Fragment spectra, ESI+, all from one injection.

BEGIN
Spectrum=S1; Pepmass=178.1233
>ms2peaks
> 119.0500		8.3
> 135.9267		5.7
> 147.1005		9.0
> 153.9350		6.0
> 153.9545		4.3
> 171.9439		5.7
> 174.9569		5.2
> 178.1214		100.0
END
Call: Composition C11H16NO+; not identified further. A better scan would help confirm this. Eluted at 508 s.

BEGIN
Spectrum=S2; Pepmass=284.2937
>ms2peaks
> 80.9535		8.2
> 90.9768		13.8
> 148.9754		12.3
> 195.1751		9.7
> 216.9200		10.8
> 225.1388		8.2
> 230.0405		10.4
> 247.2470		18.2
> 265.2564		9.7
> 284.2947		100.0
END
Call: Best ion formula, uncertain: C18H38NO+. Eluted at 481 s.

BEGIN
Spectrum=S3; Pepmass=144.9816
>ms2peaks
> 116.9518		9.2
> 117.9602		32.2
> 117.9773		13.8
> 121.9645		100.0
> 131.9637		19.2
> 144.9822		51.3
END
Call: Likely inorganic or metal-containing ion. Eluted at 557 s.

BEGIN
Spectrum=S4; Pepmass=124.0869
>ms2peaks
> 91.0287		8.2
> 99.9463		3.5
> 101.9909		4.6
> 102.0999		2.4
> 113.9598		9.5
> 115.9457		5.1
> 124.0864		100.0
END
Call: C6H10N3+; most likely C6H9N3 as [M+H]+. No structure assigned. Eluted at 441 s.

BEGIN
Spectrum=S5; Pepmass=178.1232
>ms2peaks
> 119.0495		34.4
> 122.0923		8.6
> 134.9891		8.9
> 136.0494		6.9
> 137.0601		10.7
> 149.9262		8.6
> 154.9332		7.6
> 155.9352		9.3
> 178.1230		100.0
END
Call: Best ion formula, uncertain: C11H16NO+. A better scan would help confirm this. Eluted at 576 s.

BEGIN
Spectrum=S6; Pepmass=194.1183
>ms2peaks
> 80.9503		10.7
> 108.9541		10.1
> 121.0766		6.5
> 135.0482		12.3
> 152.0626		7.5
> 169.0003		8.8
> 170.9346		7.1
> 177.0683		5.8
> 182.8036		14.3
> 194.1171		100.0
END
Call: Best ion formula, uncertain: C11H16NO2+. A better scan would help confirm this. Eluted at 576 s.

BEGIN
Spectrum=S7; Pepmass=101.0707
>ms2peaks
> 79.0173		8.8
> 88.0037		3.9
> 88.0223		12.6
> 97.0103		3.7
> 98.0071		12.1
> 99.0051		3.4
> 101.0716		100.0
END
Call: Composition C4H9N2O+; not identified further. A better scan would help confirm this. Eluted at 513 s.

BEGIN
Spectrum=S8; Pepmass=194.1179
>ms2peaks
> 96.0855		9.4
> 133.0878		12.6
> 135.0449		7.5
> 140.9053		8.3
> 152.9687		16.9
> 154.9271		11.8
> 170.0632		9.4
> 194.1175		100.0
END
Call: Best ion formula, uncertain: C11H16NO2+. A better scan would help confirm this. Eluted at 509 s.

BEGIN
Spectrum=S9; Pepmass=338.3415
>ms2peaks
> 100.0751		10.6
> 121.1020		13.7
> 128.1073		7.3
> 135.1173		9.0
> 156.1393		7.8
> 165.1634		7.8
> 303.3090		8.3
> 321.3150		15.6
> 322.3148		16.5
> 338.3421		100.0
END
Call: Best ion formula, uncertain: C22H44NO+. Eluted at 563 s.

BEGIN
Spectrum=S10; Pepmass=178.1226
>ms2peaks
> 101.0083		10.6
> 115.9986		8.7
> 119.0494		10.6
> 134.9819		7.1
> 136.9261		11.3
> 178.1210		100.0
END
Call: Best ion formula, uncertain: C11H16NO+. Eluted at 444 s.

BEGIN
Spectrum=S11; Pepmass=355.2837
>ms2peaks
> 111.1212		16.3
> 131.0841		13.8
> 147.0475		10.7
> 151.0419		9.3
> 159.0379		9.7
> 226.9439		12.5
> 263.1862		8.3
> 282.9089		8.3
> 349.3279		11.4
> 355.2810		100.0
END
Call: Composition C21H39O4+; not identified further. A better scan would help confirm this. Eluted at 380 s.

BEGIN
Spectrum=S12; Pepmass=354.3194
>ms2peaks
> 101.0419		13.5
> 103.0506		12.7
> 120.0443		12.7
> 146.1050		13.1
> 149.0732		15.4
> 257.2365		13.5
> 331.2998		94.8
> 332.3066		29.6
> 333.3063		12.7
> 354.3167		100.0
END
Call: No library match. No confident formula. Eluted at 544 s.

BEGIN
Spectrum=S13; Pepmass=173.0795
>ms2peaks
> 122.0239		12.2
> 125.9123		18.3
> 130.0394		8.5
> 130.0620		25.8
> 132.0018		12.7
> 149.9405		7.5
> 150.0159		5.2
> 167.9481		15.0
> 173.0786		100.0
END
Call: Best ion formula, uncertain: C6H14NaO4+. This spectrum alone may not be enough to confirm it. Eluted at 507 s.

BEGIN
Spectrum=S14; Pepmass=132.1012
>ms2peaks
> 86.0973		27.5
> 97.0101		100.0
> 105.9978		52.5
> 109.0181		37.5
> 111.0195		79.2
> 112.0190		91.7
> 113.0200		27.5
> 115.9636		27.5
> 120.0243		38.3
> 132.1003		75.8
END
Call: Composition C6H14NO2+; not identified further. A better scan would help confirm this. Much of the strong signal is not assigned to this ion. Eluted at 521 s.

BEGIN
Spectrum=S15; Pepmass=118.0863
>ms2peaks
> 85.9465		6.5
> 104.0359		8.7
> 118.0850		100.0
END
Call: Best ion formula, uncertain: C5H12NO2+. A better scan would help confirm this. Eluted at 384 s.

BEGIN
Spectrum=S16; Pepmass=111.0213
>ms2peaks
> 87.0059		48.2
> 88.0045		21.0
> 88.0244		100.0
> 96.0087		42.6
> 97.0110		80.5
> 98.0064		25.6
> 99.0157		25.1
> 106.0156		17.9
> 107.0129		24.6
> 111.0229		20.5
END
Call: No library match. No confident formula. Eluted at 475 s.

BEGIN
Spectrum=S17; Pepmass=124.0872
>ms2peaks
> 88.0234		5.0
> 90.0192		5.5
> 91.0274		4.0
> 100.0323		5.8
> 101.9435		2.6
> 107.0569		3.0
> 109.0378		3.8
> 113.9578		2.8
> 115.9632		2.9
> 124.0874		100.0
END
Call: Best ion formula, uncertain: C6H10N3+. A better scan would help confirm this. Eluted at 471 s.

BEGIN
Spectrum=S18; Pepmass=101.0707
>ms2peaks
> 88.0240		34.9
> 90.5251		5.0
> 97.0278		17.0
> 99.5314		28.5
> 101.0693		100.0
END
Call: Best ion formula, uncertain: C4H9N2O+. Eluted at 502 s.

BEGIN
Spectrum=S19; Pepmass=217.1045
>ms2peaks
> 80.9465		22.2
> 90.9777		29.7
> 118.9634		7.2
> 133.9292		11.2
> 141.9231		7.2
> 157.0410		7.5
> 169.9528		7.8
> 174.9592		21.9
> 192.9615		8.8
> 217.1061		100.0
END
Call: Likely inorganic or metal-containing ion. A better scan would help confirm this. Eluted at 526 s.

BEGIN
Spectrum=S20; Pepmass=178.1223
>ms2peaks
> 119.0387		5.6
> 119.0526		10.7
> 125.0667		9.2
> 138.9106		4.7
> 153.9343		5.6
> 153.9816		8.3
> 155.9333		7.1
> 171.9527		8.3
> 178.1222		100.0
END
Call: Best ion formula, uncertain: C11H16NO+. Eluted at 542 s.

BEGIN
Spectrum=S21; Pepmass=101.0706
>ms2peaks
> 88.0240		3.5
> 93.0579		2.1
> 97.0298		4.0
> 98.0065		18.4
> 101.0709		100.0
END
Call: C4H9N2O+; most likely C4H8N2O as [M+H]+. No structure assigned. Eluted at 571 s.

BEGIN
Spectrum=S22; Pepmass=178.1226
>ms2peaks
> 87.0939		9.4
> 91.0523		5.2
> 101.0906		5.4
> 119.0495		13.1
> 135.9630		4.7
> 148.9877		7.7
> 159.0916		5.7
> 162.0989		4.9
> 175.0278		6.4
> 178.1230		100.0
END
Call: Best ion formula, uncertain: C11H16NO+. Eluted at 412 s.

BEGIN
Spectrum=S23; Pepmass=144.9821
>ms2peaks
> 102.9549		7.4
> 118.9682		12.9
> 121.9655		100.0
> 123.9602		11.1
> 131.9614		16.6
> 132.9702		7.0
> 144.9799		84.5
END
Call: Likely inorganic or metal-containing ion. Eluted at 587 s.

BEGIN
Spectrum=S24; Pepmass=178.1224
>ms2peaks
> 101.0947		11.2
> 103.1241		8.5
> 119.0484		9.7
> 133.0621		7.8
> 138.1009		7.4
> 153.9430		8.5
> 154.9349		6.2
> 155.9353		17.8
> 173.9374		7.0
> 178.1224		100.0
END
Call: Best ion formula, uncertain: C11H16NO+. Eluted at 476 s.

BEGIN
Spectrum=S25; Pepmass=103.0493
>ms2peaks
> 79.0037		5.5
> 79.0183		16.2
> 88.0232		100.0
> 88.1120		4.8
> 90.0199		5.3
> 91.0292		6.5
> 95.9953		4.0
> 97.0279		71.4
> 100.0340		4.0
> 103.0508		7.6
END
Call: Best ion formula, uncertain: C3H7N2O2+. A better scan would help confirm this. Much of the strong signal is not assigned to this ion. Eluted at 383 s.

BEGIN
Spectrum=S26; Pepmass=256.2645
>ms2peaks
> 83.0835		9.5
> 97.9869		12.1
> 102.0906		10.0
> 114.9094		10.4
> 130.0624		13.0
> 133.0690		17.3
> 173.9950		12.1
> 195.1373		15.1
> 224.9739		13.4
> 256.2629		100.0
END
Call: Best ion formula, uncertain: C16H34NO+. A better scan would help confirm this. Eluted at 397 s.

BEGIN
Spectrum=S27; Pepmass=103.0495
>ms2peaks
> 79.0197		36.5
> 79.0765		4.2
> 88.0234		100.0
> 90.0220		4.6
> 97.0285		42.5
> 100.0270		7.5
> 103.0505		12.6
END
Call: Best ion formula, uncertain: C3H7N2O2+. A better scan would help confirm this. Much of the strong signal is not assigned to this ion. Eluted at 474 s.

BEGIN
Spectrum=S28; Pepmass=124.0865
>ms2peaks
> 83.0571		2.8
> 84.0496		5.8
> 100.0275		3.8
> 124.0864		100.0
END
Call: Best ion formula, uncertain: C6H10N3+. A better scan would help confirm this. Eluted at 504 s.

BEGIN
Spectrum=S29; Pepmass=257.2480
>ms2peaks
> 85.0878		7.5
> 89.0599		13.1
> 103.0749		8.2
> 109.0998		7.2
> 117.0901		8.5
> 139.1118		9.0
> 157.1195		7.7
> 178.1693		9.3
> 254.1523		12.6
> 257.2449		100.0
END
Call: Best ion formula, uncertain: C16H33O2+. Eluted at 466 s.

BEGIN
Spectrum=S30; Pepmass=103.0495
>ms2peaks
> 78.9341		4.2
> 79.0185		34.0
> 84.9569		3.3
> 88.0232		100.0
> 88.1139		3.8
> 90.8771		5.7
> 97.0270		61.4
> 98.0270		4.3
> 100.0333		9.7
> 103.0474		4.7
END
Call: Best ion formula, uncertain: C3H7N2O2+. A better scan would help confirm this. Much of the strong signal is not assigned to this ion. Eluted at 408 s.

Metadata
Organism: Mus musculus
Mass spectrometer: maXis
Health: autism spectrum disorder model
Dataset: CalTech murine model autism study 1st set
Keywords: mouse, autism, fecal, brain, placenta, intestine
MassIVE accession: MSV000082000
